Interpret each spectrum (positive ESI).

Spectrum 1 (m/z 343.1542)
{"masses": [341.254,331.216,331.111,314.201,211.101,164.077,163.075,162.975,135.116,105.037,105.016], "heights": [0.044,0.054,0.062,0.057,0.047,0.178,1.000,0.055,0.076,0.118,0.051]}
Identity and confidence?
Likely Di(propylene glycol) dibenzoate, CC(COCC(C)OC(=O)c1ccccc1)OC(=O)c1ccccc1 (C20H22O5, [M+H]+). A better scan would help confirm this. Estimated probability 0.76. Retention time: 51 s.
Candidates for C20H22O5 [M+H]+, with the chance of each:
Di(propylene glycol) dibenzoate, CC(COCC(C)OC(=O)c1ccccc1)OC(=O)c1ccccc1: 0.76
3-(3-benzoyloxypropoxy)propyl benzoate, O=C(OCCCOCCCOC(=O)c1ccccc1)c1ccccc1: 0.06
2-(2-benzoyloxypropoxy)propyl benzoate, CC(COC(=O)c1ccccc1)OCC(C)OC(=O)c1ccccc1: 0.05
not listed: 0.13
Peak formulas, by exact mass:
m/z 163.075 C10H11O2+ (piece *CC(C)OC(=O)c1ccccc1)
m/z 135.116 C10H15+

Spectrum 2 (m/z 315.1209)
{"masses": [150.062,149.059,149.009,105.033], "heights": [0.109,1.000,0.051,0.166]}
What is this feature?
Likely Diethylene glycol dibenzoate, O=C(OCCOCCOC(=O)c1ccccc1)c1ccccc1 (C18H18O5, [M+H]+). A better scan would help confirm this. Estimated probability 0.87. Retention time: 52 s.
Candidates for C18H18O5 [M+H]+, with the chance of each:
Diethylene glycol dibenzoate, O=C(OCCOCCOC(=O)c1ccccc1)c1ccccc1: 0.87
not listed: 0.13
Peak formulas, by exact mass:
m/z 149.059 C9H9O2+ (piece *CCOC(=O)c1ccccc1)
m/z 105.033 C7H5O+ benzoyl

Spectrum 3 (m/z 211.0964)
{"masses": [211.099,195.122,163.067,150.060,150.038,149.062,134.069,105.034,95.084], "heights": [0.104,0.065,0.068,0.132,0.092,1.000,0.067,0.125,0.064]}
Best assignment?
Ion formula C11H15O4+; adduct and structure open. A better scan would help confirm this. Much of the strong signal is not assigned to this ion. Retention time: 52 s.

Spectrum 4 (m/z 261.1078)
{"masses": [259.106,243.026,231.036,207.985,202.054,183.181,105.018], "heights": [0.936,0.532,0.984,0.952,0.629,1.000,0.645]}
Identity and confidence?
Tentative composition C13H18NaO4+. Another ion of the same compound would help confirm this. Retention time: 52 s.

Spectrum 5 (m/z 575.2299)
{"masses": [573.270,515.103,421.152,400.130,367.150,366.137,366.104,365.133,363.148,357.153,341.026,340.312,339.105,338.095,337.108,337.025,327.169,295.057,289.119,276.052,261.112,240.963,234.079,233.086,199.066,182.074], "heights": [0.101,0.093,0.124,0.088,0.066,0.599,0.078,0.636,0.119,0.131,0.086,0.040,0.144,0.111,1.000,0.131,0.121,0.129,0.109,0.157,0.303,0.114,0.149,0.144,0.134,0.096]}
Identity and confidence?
Tentative composition C31H36NaO9+. A better scan would help confirm this. Estimated probability 0.68. Retention time: 56 s.
Peak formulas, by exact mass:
m/z 365.133 C20H22NaO5+
m/z 327.169 C22H24NaO+
m/z 289.119 C18H18NaO2+

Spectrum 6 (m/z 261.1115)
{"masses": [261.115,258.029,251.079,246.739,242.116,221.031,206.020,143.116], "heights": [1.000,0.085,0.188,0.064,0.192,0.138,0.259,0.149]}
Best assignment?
Tentative composition C15H17O4+. A better scan would help confirm this. Retention time: 57 s.

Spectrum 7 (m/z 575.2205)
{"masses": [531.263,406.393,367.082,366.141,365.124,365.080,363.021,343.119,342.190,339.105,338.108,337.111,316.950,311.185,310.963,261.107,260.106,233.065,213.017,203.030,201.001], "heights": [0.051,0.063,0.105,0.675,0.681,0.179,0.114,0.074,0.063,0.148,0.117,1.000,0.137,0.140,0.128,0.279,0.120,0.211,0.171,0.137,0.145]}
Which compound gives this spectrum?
C31H36NaO9+; most likely C31H36O9 as [M+Na]+. No structure assigned. A better scan would help confirm this. Estimated probability 0.73. Retention time: 59 s.
Peak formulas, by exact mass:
m/z 337.111 C20H17O5+
m/z 261.107 C13H18NaO4+
m/z 203.030 C9H8NaO4+

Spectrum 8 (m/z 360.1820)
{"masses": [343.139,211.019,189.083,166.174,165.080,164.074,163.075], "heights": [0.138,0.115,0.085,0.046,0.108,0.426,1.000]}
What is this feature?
[M+NH4]+ of C20H22O5; probably Di(propylene glycol) dibenzoate, CC(COCC(C)OC(=O)c1ccccc1)OC(=O)c1ccccc1 or a near isomer. A better scan would help confirm this. Estimated probability 0.79. Retention time: 59 s.
Candidates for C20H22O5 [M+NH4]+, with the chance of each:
Di(propylene glycol) dibenzoate, CC(COCC(C)OC(=O)c1ccccc1)OC(=O)c1ccccc1: 0.46
2-(2-benzoyloxypropoxy)propyl benzoate, CC(COC(=O)c1ccccc1)OCC(C)OC(=O)c1ccccc1: 0.19
2-(1-benzoyloxypropan-2-yloxy)propyl benzoate, CC(COC(=O)c1ccccc1)OC(C)COC(=O)c1ccccc1: 0.09
3-(3-benzoyloxypropoxy)propyl benzoate, O=C(OCCCOCCCOC(=O)c1ccccc1)c1ccccc1: 0.08
not listed: 0.18
Peak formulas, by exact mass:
m/z 163.075 C10H11O2+ (loss of C10H15NO3)

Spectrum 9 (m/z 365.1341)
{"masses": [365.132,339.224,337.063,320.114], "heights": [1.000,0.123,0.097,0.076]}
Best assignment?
Tentative composition C20H22NaO5+. A better scan would help confirm this. Retention time: 81 s.

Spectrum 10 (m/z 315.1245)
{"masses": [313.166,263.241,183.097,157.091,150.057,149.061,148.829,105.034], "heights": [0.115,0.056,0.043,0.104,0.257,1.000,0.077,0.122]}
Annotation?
Tentatively Diethylene glycol dibenzoate, O=C(OCCOCCOC(=O)c1ccccc1)c1ccccc1 (C18H18O5, [M+H]+). A better scan would help confirm this. Estimated probability 0.63. Retention time: 84 s.
Candidates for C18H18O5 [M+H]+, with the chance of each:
Diethylene glycol dibenzoate, O=C(OCCOCCOC(=O)c1ccccc1)c1ccccc1: 0.63
not listed: 0.37
Peak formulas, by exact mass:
m/z 149.061 C9H9O2+ (loss of C9H10O3)
m/z 105.034 C7H5O+

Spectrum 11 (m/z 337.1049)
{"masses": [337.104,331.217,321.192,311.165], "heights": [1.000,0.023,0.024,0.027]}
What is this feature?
Ion formula C18H18NaO5+; adduct and structure open. Another ion of the same compound would help confirm this. Retention time: 86 s.

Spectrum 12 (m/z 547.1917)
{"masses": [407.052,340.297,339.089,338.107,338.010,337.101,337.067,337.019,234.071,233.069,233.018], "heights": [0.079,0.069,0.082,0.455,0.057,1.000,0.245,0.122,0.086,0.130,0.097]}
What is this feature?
Ranked ion formulas (unconfirmed): C26H31N2O11+ 0.13. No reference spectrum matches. Retention time: 88 s.

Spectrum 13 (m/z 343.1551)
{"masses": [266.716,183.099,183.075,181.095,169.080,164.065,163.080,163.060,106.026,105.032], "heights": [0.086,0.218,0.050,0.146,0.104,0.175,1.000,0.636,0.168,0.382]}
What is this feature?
Tentative composition C20H23O5+. A better scan would help confirm this. Much of the strong signal is not assigned to this ion. Retention time: 89 s.

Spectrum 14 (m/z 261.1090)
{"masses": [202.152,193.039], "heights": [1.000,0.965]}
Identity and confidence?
Tentative composition C15H17O4+. A better scan would help confirm this. Retention time: 93 s.

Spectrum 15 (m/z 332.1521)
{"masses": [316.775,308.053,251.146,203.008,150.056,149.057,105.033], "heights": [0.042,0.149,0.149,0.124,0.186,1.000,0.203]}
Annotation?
Tentative composition C18H22NO5+. A better scan would help confirm this. Much of the strong signal is not assigned to this ion. Retention time: 94 s.

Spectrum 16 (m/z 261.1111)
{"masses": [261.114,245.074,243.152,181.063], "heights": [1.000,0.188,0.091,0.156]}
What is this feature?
Ion formula C15H17O4+; adduct and structure open. A better scan would help confirm this. Retention time: 97 s.

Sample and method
Organism or sample type: Homo sapiens
Instrument: maXis
Method: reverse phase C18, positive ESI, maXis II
Extract: 80% methanol
Treatment: decomposition of donor body outdoors
Clinical group: deceased
Material: skin swab
Data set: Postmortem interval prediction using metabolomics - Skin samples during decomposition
